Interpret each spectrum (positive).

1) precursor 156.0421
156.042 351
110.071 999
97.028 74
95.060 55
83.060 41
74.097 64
Reads as inorganic or metal-containing ion. This scan alone may not settle the call. Confidence 0.78. Retention time: 14 s.

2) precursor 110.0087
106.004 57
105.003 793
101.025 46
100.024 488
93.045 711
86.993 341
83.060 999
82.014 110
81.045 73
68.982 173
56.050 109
Probably not a sample metabolite as such: magnesium adduct ion, MgC3H4NO2+. Confidence 0.80. Retention time: 14 s.

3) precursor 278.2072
278.208 888 C12H28N3O4+ precursor
242.187 164 C12H24N3O2+ loss of 2 H2O
225.123 140
204.123 578 C9H18NO4+ loss of C3H10N2
186.112 511 C9H16NO3+ loss of C3H12N2O
166.088 73
159.909 73
155.118 134
147.112 83 C6H15N2O2+
146.166 87 C7H20N3+
144.102 131 C7H14NO2+
130.087 359 C6H12NO2+
129.139 957 C7H17N2+
128.071 411 C6H10NO2+
124.923 169
112.896 109
112.112 969 C7H14N+
96.922 101
84.081 999 C5H10N+
80.948 174
79.110 79
72.081 567 C4H10N+
Likely formula C12H27N3O4 ([M+H]+, ion C12H28N3O4+). Confidence 0.72. Retention time: 15 s.
Chance of each structure for C12H27N3O4 [M+H]+: NCCCNCCCCNCC(=O)C(O)C(O)CO (in silico): 0.07; NCCCNCCCCNC(=O)CC(O)C(O)CO (in silico): 0.05; other: 0.88

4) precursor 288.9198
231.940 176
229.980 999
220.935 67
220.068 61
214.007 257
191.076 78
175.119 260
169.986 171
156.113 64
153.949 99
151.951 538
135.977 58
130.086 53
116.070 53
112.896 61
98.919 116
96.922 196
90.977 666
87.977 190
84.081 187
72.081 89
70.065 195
Reads as inorganic or metal-containing ion. Confidence 0.80. Retention time: 15 s.

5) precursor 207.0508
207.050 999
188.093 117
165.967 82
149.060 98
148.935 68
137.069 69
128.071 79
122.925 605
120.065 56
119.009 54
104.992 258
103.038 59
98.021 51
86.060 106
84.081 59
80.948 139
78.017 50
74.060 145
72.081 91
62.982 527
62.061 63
Small ions: 128.071 C6H10NO2+, 86.060 C4H8NO+. No confident formula. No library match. Retention time: 16 s.

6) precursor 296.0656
296.065 266 C8H20KNO6P+ precursor
236.992 273 C5H11KO6P+ (*CCOP(=O)([O-])OCC(O)CO)
104.107 999 C5H14NO+ choline
86.096 160 C5H12N+
[M+K]+ of C8H20NO6P, probably Glycero-3-phosphocholine, C[N+](C)(C)CCOP(=O)([O-])OCC(O)CO. Likely class: Glycerophospholipids. Confidence 0.87. Retention time: 17 s.
Chance of each structure for C8H20NO6P [M+K]+: Glycero-3-phosphocholine, C[N+](C)(C)CCOP(=O)([O-])OCC(O)CO: 0.87; other: 0.13

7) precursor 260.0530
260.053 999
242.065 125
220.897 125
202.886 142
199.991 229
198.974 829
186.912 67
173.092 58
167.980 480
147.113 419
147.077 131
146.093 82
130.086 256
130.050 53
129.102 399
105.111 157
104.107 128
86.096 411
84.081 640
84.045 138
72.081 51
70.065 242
Best ion formula, uncertain: C11H11NNaO5+. Another ion of the same compound would help confirm this. Some main peaks are unassigned, so the spectrum may be mixed. Retention time: 17 s.

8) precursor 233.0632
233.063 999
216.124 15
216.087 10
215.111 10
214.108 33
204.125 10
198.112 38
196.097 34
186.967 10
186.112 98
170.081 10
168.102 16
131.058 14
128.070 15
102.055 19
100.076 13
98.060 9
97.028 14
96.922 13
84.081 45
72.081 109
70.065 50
Small ions: 128.070 C6H10NO2+, 102.055 C4H8NO2+, 98.060 C5H8NO+, 97.028 C5H5O2+, 70.065 C4H8N+. Commonly read as 70.065 (proline immonium), though other structures fit. No confident formula. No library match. Retention time: 19 s.

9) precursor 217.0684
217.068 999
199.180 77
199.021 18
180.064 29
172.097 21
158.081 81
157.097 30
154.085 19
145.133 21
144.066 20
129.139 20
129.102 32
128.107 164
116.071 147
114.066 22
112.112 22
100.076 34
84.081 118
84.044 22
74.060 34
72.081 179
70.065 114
Small ions: 144.066 C6H10NO3+, 114.066 C4H8N3O+, 84.044 C4H6NO+, 74.060 C3H8NO+, 70.065 C4H8N+. Commonly read as 70.065 (proline immonium), though other structures fit. No confident formula. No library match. Retention time: 19 s.

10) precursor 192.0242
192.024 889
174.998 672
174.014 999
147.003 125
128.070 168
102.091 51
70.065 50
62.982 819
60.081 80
Precursor loses NH3 to 174.998, H2O to 174.014, CH3NO to 147.003, C5H7NO3 to 62.982. No confident formula. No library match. Retention time: 19 s.

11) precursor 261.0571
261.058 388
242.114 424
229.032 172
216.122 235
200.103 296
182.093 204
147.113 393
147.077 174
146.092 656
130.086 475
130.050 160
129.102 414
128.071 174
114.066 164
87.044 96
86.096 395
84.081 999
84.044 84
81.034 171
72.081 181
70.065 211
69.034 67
Small ions: 87.044 C4H7O2+, 81.034 C5H5O+, 69.034 C4H5O+. No confident formula. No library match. Retention time: 20 s.

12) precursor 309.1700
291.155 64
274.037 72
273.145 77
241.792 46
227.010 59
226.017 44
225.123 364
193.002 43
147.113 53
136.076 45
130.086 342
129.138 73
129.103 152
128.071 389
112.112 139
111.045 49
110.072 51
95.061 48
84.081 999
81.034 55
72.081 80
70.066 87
Small ions: 147.113 C6H15N2O2+, 130.086 C6H12NO2+, 129.138 C7H17N2+, 129.103 C6H13N2O+, 128.071 C6H10NO2+, 112.112 C7H14N+, 110.072 C5H8N3+, 84.081 C5H10N+, 81.034 C5H5O+, 72.081 C4H10N+. Commonly read as 84.081 (lysine or pipecolate immonium), though other structures fit. No confident formula. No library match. Retention time: 20 s.

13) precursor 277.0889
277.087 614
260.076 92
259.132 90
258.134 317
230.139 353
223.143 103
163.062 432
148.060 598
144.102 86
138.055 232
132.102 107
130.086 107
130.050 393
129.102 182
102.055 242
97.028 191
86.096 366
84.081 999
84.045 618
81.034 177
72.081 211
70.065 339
Small ions: 148.060 C5H10NO4+, 138.055 C7H8NO2+, 130.086 C6H12NO2+, 130.050 C5H8NO3+, 129.102 C6H13N2O+, 102.055 C4H8NO2+, 97.028 C5H5O2+, 86.096 C5H12N+, 84.081 C5H10N+, 84.045 C4H6NO+, 81.034 C5H5O+, 72.081 C4H10N+, 70.065 C4H8N+. Commonly read as 86.096 (leucine or isoleucine immonium), 84.081 (lysine or pipecolate immonium), 84.045 (glutamate or glutamine fragment), though other structures fit. No confident formula. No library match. Retention time: 20 s.

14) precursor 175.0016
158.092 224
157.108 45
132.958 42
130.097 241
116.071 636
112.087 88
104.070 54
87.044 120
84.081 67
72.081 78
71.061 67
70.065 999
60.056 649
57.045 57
Best ion formula, uncertain: C5H4KN4O+. Another ion of the same compound would help confirm this. Some main peaks are unassigned, so the spectrum may be mixed. Retention time: 20 s.

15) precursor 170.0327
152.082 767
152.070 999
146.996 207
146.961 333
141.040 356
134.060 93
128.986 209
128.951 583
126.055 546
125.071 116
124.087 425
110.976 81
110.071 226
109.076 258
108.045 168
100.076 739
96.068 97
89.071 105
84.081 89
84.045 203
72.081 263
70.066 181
Reads as inorganic or metal-containing ion. This scan alone may not settle the call. Confidence 0.78. Retention time: 21 s.

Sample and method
Organism: Rattus
Acquired on: Q Exactive
Preparation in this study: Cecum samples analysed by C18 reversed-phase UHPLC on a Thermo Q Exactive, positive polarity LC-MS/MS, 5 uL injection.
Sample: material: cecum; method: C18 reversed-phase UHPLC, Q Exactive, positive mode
Dataset: SEED - Rat Cecum
Tags: SEED, CMI, rat, cecum
